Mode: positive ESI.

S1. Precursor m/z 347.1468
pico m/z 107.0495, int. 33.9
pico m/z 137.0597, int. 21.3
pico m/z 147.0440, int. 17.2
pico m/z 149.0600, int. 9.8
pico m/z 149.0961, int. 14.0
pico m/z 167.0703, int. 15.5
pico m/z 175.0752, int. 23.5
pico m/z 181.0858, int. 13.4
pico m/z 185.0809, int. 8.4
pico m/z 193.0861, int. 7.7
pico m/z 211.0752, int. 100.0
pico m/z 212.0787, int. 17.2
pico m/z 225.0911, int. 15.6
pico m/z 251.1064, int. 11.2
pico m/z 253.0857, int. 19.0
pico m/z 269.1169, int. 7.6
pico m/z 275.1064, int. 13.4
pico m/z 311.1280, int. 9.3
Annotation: Likely formula C19H22O6 ([M+H]+, ion C19H23O6+). Retention 138 s.
Fragment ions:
107.0495 C7H7O+
137.0597 C8H9O2+
147.0440 C9H7O2+
149.0600 C9H9O2+
149.0961 C10H13O+
167.0703 C9H11O3+
175.0752 C11H11O2+
181.0858 C10H13O3+
185.0809 C9H13O4+
193.0861 C11H13O3+
211.0752 C14H11O2+
225.0911 C15H13O2+
251.1064 C17H15O2+
253.0857 C16H13O3+
269.1169 C17H17O3+
275.1064 C19H15O2+
311.1280 C19H19O4+

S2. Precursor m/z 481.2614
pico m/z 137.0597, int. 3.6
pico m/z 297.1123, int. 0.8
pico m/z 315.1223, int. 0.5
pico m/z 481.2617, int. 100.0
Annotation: [M+Na]+ of C20H42O11, probably decaethylene glycol, OCCOCCOCCOCCOCCOCCOCCOCCOCCOCCO. This ion alone may not settle the call. Retention 138 s.
Fragment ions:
137.0597 C8H9O2+
481.2617 C20H42NaO11+ (precursor)

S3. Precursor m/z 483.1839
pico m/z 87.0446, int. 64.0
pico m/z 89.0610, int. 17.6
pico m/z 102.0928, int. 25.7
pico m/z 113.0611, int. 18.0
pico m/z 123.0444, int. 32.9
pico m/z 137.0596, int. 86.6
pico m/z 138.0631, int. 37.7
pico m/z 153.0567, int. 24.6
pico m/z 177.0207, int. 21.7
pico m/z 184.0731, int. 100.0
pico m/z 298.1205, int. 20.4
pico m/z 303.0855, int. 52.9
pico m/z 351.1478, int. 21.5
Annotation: Small ions: 123.0444 C7H7O2+, 87.0446 C4H7O2+. No formula scored well. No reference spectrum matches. Retention 138 s.

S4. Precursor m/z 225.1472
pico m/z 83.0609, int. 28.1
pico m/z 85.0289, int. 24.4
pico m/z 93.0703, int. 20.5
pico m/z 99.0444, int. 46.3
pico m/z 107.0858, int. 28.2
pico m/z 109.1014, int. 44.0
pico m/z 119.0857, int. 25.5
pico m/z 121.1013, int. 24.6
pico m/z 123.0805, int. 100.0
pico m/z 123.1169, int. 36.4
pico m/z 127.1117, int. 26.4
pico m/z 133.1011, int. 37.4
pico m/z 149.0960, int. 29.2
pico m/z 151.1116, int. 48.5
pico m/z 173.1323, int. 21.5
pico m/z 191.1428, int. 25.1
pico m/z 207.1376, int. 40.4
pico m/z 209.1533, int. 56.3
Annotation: Likely formula C13H20O3 ([M+H]+, ion C13H21O3+). Retention 140 s.
Fragment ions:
85.0289 C4H5O2+
93.0703 C7H9+
99.0444 C5H7O2+
107.0858 C8H11+
109.1014 C8H13+
119.0857 C9H11+
121.1013 C9H13+
123.1169 C9H15+
127.1117 C8H15O+
133.1011 C10H13+
149.0960 C10H13O+
151.1116 C10H15O+
207.1376 C13H19O2+

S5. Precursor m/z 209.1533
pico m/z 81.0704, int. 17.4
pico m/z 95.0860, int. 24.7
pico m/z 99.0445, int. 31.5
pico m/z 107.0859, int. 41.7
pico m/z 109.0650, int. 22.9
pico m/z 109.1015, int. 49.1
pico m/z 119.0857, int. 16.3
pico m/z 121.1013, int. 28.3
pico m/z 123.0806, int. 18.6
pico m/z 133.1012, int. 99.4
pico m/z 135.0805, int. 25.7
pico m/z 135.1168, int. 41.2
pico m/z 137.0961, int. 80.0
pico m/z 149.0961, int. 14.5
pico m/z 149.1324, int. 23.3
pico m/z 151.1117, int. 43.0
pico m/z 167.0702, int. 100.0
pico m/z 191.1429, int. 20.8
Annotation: The ion is C13H21O2+. Retention 165 s.
Fragment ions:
81.0704 C6H9+
95.0860 C7H11+
99.0445 C5H7O2+
107.0859 C8H11+
109.0650 C7H9O+
109.1015 C8H13+
119.0857 C9H11+
121.1013 C9H13+
133.1012 C10H13+
135.0805 C9H11O+
135.1168 C10H15+
137.0961 C9H13O+
149.0961 C10H13O+
149.1324 C11H17+
151.1117 C10H15O+
191.1429 C13H19O+

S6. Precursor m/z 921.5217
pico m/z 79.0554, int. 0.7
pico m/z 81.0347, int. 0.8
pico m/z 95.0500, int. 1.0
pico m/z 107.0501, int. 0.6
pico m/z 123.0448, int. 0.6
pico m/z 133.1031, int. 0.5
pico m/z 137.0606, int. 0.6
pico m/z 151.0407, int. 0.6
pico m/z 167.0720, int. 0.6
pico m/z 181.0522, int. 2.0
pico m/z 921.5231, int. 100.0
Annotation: Tentative composition C40H82NaO21+. This ion alone may not settle the call. Retention 174 s.

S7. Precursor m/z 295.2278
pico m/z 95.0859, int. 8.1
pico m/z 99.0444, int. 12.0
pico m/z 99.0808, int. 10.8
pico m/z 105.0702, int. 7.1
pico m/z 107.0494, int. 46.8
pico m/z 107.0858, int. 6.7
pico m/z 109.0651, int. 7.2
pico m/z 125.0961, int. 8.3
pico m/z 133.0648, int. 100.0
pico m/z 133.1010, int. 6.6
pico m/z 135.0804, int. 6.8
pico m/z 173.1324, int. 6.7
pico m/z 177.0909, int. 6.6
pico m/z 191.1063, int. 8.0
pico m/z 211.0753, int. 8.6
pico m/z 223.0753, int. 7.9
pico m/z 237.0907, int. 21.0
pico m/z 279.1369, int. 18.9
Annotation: Likely formula C18H30O3 ([M+H]+, ion C18H31O3+). Retention 174 s.
Fragment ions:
95.0859 C7H11+
99.0444 C5H7O2+
99.0808 C6H11O+
105.0702 C8H9+
107.0494 C7H7O+
107.0858 C8H11+
109.0651 C7H9O+
133.0648 C9H9O+
133.1010 C10H13+
135.0804 C9H11O+

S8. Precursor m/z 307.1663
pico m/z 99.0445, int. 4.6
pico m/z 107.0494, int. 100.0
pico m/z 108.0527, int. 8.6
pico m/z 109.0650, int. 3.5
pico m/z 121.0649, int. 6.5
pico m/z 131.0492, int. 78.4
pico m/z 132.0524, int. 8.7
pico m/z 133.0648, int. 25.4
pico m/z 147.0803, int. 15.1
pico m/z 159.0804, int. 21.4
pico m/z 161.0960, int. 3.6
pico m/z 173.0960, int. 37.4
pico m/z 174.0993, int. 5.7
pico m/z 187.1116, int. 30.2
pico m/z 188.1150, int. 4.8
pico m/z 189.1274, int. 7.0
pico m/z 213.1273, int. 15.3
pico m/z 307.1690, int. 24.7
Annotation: Small ions: 121.0649 C8H9O+, 107.0494 C7H7O+. Ranked ion formulas (unconfirmed): C14H28O5P+, score 0.34. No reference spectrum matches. Retention 197 s.

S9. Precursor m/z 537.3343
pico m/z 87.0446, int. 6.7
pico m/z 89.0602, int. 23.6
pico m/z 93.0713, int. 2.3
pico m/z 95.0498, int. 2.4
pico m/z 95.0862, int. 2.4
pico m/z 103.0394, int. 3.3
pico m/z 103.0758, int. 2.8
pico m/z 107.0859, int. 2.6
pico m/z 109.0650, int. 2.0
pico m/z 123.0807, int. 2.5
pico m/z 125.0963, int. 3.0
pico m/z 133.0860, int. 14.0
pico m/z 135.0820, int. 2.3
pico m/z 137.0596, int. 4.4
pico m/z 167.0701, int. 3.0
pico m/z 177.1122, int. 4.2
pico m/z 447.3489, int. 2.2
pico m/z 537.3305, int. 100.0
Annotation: Small ions: 133.0860 C6H13O3+, 109.0650 C7H9O+, 107.0859 C8H11+, 103.0758 C5H11O2+, 103.0394 C4H7O3+, 95.0862 C7H11+, 95.0498 C6H7O+, 89.0602 C4H9O2+, 87.0446 C4H7O2+. Possible markers: 133.0860 (polyethylene glycol unit), 89.0602 (polyethylene glycol unit). No formula scored well. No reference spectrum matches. Retention 206 s.

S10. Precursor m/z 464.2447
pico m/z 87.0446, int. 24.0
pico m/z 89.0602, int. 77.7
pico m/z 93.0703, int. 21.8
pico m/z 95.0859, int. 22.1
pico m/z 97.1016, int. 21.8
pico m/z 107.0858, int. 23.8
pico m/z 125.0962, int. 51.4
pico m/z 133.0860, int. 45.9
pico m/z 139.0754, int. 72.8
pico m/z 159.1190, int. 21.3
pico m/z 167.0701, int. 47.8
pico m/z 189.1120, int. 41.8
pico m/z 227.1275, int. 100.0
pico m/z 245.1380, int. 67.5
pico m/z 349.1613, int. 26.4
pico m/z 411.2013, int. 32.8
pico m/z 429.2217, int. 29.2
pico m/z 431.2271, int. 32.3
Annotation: Small ions: 133.0860 C6H13O3+, 107.0858 C8H11+, 97.1016 C7H13+, 95.0859 C7H11+, 93.0703 C7H9+, 89.0602 C4H9O2+, 87.0446 C4H7O2+. Possible markers: 133.0860 (polyethylene glycol unit), 89.0602 (polyethylene glycol unit). Ranked ion formulas (unconfirmed): C25H38NO5S+, score 0.27. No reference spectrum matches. Retention 212 s.

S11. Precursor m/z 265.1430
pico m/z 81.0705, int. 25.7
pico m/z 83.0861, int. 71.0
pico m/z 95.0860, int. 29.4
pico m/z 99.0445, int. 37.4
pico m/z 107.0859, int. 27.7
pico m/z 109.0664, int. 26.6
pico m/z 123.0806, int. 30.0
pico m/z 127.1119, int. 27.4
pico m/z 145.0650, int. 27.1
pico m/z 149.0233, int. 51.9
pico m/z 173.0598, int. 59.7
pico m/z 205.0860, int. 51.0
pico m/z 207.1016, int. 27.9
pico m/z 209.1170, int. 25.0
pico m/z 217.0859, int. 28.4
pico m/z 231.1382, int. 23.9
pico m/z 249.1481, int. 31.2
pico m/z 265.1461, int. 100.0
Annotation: Ranked ion formulas (unconfirmed): C15H21O4+, score 0.66. Assuming C15H21O4+: fragment formulas: 217.0859 C13H13O3+, 209.1170 C12H17O3+, 207.1016 C12H15O3+, 205.0860 C12H13O3+, 149.0233 C8H5O3+, 145.0650 C10H9O+, 127.1119 C8H15O+, 107.0859 C8H11+, 99.0445 C5H7O2+, 95.0860 C7H11+, 83.0861 C6H11+, 81.0705 C6H9+. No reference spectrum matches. Retention 215 s.

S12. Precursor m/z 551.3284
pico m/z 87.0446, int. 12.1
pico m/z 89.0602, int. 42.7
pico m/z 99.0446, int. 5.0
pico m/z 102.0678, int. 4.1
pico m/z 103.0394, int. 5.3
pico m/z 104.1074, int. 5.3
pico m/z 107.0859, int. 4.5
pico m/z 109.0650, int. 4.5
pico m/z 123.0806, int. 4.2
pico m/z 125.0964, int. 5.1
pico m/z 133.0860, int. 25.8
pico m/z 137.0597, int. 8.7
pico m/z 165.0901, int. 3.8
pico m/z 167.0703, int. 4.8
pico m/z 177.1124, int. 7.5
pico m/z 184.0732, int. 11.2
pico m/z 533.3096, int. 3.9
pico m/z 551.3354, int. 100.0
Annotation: Small ions: 133.0860 C6H13O3+, 109.0650 C7H9O+, 107.0859 C8H11+, 104.1074 C5H14NO+, 103.0394 C4H7O3+, 99.0446 C5H7O2+, 89.0602 C4H9O2+, 87.0446 C4H7O2+. Possible markers: 133.0860 (polyethylene glycol unit), 89.0602 (polyethylene glycol unit). No formula scored well. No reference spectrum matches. Retention 216 s.

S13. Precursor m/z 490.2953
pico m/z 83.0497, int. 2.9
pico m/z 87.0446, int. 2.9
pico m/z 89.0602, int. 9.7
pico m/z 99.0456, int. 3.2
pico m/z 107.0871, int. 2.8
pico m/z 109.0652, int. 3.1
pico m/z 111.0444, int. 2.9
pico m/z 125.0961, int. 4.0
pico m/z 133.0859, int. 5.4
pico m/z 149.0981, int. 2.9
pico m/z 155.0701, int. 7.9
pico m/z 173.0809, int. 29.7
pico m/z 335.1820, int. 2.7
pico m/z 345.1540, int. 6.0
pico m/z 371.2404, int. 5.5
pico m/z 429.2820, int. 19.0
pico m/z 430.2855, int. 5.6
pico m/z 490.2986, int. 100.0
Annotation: Small ions: 133.0859 C6H13O3+, 111.0444 C6H7O2+, 109.0652 C7H9O+, 89.0602 C4H9O2+, 87.0446 C4H7O2+, 83.0497 C5H7O+. Possible markers: 133.0859 (polyethylene glycol unit), 89.0602 (polyethylene glycol unit). No formula scored well. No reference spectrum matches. Retention 221 s.

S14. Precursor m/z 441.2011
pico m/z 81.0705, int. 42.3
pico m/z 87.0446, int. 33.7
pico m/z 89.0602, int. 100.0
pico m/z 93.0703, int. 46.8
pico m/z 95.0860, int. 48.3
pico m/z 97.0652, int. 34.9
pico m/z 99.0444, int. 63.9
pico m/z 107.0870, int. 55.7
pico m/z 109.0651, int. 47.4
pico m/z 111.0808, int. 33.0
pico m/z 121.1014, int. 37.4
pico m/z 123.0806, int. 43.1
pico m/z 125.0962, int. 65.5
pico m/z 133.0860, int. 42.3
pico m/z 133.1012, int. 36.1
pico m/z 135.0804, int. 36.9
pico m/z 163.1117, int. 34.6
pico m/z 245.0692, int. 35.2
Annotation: Ranked ion formulas (unconfirmed): C24H29N2O6+, score 0.70. If right, neutral C24H28N2O6, [M+H]+. Assuming C24H29N2O6+: fragment formulas: 163.1117 C11H15O+, 135.0804 C9H11O+, 133.1012 C10H13+, 121.1014 C9H13+, 111.0808 C7H11O+, 109.0651 C7H9O+, 99.0444 C5H7O2+, 97.0652 C6H9O+, 95.0860 C7H11+, 93.0703 C7H9+, 87.0446 C4H7O2+, 81.0705 C6H9+. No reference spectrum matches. Retention 232 s.

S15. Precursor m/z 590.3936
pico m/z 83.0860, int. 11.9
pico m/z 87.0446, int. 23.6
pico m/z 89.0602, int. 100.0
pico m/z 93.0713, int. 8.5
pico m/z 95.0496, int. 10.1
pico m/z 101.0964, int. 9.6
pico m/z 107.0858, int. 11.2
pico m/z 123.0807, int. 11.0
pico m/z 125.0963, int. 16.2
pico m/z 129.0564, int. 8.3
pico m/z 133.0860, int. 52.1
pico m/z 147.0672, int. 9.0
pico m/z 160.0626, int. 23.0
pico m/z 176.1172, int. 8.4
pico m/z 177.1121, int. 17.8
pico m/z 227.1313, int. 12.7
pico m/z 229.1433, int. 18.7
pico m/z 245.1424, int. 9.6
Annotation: Small ions: 133.0860 C6H13O3+, 107.0858 C8H11+, 101.0964 C6H13O+, 95.0496 C6H7O+, 89.0602 C4H9O2+, 87.0446 C4H7O2+, 83.0860 C6H11+. Possible markers: 133.0860 (polyethylene glycol unit), 89.0602 (polyethylene glycol unit). No formula scored well. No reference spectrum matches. Retention 236 s.

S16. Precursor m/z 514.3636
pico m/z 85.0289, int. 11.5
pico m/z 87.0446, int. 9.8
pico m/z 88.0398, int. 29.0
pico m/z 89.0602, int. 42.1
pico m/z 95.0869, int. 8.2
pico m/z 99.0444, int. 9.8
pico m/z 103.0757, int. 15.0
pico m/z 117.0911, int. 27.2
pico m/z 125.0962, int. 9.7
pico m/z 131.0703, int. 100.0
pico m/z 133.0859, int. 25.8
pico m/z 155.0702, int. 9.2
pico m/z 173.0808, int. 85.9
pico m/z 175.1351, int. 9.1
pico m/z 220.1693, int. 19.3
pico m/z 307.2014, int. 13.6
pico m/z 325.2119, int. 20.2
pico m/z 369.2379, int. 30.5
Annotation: Small ions: 155.0702 C8H11O3+, 133.0859 C6H13O3+, 131.0703 C6H11O3+, 117.0911 C6H13O2+, 103.0757 C5H11O2+, 99.0444 C5H7O2+, 89.0602 C4H9O2+, 88.0398 C3H6NO2+, 87.0446 C4H7O2+, 85.0289 C4H5O2+. Possible markers: 133.0859 (polyethylene glycol unit), 89.0602 (polyethylene glycol unit). No formula scored well. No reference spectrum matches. Retention 239 s.

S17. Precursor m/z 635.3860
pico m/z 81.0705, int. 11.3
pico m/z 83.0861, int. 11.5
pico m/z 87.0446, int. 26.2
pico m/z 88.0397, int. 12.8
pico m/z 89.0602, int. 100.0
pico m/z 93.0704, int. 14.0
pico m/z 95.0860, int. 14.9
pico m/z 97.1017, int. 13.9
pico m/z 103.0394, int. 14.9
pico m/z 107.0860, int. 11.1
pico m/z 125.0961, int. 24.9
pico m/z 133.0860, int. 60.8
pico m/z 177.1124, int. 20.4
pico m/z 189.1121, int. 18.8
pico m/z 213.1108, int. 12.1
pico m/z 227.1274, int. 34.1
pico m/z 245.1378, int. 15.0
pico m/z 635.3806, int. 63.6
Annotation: Small ions: 133.0860 C6H13O3+, 107.0860 C8H11+, 103.0394 C4H7O3+, 97.1017 C7H13+, 95.0860 C7H11+, 93.0704 C7H9+, 89.0602 C4H9O2+, 88.0397 C3H6NO2+, 87.0446 C4H7O2+, 83.0861 C6H11+, 81.0705 C6H9+. Possible markers: 133.0860 (polyethylene glycol unit), 89.0602 (polyethylene glycol unit). No formula scored well. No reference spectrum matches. Retention 249 s.

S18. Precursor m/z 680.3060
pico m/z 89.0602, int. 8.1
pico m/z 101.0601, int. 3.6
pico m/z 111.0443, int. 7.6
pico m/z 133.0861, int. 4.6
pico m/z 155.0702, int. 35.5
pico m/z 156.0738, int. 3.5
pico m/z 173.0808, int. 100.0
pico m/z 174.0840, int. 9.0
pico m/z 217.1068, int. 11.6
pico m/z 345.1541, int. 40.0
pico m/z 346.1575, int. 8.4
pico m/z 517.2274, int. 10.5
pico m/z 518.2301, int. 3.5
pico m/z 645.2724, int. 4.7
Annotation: Small ions: 155.0702 C8H11O3+, 111.0443 C6H7O2+, 89.0602 C4H9O2+. No formula scored well. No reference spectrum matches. Retention 257 s.

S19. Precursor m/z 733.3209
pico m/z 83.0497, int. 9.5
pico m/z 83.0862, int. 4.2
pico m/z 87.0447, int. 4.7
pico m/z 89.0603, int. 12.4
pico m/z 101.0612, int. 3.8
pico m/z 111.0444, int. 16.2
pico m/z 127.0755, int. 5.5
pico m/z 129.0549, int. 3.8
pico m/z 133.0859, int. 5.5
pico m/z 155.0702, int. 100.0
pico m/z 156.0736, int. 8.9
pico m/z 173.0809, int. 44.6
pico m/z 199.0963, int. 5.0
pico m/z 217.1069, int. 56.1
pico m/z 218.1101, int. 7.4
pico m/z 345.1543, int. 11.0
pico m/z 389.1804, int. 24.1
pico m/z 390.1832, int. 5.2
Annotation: Small ions: 155.0702 C8H11O3+, 133.0859 C6H13O3+, 127.0755 C7H11O2+, 111.0444 C6H7O2+, 89.0603 C4H9O2+, 83.0497 C5H7O+. Ranked ion formulas (unconfirmed): C41H49O12+, score 0.36. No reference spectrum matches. Retention 258 s.

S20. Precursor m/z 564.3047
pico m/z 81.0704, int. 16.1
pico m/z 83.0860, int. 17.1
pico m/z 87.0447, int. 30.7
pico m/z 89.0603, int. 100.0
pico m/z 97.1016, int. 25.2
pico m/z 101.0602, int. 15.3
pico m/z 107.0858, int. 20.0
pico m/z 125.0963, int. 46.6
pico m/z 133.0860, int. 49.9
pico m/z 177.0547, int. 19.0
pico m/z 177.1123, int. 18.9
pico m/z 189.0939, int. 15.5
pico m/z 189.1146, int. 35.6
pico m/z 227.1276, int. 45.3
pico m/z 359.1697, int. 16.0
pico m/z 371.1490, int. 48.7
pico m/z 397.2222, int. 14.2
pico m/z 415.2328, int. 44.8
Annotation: Small ions: 133.0860 C6H13O3+, 107.0858 C8H11+, 101.0602 C5H9O2+, 97.1016 C7H13+, 89.0603 C4H9O2+, 87.0447 C4H7O2+, 83.0860 C6H11+, 81.0704 C6H9+. Possible markers: 133.0860 (polyethylene glycol unit), 89.0603 (polyethylene glycol unit). No formula scored well. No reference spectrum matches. Retention 262 s.

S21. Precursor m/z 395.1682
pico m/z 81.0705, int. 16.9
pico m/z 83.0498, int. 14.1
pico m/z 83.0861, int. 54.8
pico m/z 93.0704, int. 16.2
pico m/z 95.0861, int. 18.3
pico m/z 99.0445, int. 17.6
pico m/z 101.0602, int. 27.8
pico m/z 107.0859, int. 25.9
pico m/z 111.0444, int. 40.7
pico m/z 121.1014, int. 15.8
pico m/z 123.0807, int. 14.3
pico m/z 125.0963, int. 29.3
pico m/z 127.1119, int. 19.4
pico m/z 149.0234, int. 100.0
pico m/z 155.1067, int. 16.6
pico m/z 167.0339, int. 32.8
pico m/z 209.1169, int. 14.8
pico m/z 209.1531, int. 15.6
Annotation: Small ions: 155.1067 C9H15O2+, 127.1119 C8H15O+, 121.1014 C9H13+, 111.0444 C6H7O2+, 107.0859 C8H11+, 101.0602 C5H9O2+, 99.0445 C5H7O2+, 95.0861 C7H11+, 93.0704 C7H9+, 83.0861 C6H11+, 83.0498 C5H7O+, 81.0705 C6H9+. Ranked ion formulas (unconfirmed): C20H27O8+, score 0.26. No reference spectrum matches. Retention 265 s.

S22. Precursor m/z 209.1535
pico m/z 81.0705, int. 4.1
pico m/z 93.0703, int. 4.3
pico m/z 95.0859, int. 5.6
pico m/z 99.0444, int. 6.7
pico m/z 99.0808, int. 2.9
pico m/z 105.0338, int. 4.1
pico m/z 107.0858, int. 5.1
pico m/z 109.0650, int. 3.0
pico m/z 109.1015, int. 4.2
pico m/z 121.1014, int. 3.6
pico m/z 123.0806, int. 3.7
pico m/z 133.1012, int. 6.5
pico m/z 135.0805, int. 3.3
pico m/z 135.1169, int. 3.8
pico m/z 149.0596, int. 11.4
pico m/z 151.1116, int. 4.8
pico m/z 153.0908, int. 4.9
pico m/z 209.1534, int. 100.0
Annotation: The ion is C13H21O2+. Retention 267 s.
Fragment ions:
81.0705 C6H9+
93.0703 C7H9+
95.0859 C7H11+
99.0444 C5H7O2+
99.0808 C6H11O+
105.0338 C7H5O+
107.0858 C8H11+
109.0650 C7H9O+
109.1015 C8H13+
121.1014 C9H13+
133.1012 C10H13+
135.0805 C9H11O+
135.1169 C10H15+
151.1116 C10H15O+
153.0908 C9H13O2+
209.1534 C13H21O2+ (precursor)

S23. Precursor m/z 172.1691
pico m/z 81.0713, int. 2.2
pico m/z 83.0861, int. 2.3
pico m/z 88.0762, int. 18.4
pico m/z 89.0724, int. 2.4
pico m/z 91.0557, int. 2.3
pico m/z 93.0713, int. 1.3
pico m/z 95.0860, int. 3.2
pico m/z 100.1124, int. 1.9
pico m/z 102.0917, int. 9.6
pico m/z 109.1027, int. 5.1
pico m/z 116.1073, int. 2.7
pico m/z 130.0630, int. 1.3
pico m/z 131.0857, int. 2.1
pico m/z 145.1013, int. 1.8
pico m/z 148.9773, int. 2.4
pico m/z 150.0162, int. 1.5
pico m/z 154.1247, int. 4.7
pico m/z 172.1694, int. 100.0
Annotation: Precursor loses C4H8 to 116.1073. Ranked ion formulas (unconfirmed): C10H22NO+, score 0.51. If right, neutral C10H21NO, [M+H]+. Assuming C10H22NO+: peaks explained: 116.1073 C6H14NO+, 102.0917 C5H12NO+, 100.1124 C6H14N+, 95.0860 C7H11+, 88.0762 C4H10NO+, 83.0861 C6H11+. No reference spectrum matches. Retention 269 s.

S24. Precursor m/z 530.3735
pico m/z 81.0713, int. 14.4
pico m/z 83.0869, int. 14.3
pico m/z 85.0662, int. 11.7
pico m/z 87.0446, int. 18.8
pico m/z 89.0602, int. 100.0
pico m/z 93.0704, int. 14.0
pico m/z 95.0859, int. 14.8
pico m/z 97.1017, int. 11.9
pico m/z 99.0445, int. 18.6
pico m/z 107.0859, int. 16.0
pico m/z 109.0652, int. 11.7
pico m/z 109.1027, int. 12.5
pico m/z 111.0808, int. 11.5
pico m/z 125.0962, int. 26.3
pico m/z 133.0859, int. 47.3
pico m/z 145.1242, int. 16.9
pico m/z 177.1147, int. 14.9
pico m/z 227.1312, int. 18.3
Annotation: Small ions: 133.0859 C6H13O3+, 111.0808 C7H11O+, 109.0652 C7H9O+, 107.0859 C8H11+, 99.0445 C5H7O2+, 97.1017 C7H13+, 95.0859 C7H11+, 93.0704 C7H9+, 89.0602 C4H9O2+, 87.0446 C4H7O2+. Possible markers: 133.0859 (polyethylene glycol unit), 89.0602 (polyethylene glycol unit). No formula scored well. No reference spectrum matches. Retention 272 s.

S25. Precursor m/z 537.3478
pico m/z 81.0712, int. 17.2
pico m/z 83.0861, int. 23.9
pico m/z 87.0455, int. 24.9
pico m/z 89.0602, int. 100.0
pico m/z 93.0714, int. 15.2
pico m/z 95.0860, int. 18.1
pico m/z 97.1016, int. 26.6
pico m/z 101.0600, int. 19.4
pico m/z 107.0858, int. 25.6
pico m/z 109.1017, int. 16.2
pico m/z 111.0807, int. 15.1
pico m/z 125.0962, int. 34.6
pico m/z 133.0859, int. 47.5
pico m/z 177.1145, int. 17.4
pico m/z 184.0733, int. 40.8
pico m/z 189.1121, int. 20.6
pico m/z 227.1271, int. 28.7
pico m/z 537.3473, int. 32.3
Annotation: Small ions: 133.0859 C6H13O3+, 111.0807 C7H11O+, 109.1017 C8H13+, 107.0858 C8H11+, 101.0600 C5H9O2+, 97.1016 C7H13+, 95.0860 C7H11+, 89.0602 C4H9O2+, 83.0861 C6H11+. Possible markers: 133.0859 (polyethylene glycol unit), 89.0602 (polyethylene glycol unit). No formula scored well. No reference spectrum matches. Retention 272 s.

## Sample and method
Instrument: Q Exactive
Study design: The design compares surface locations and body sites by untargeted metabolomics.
Run details: run type: blank
Project: MS Human habitat Group 3
Repository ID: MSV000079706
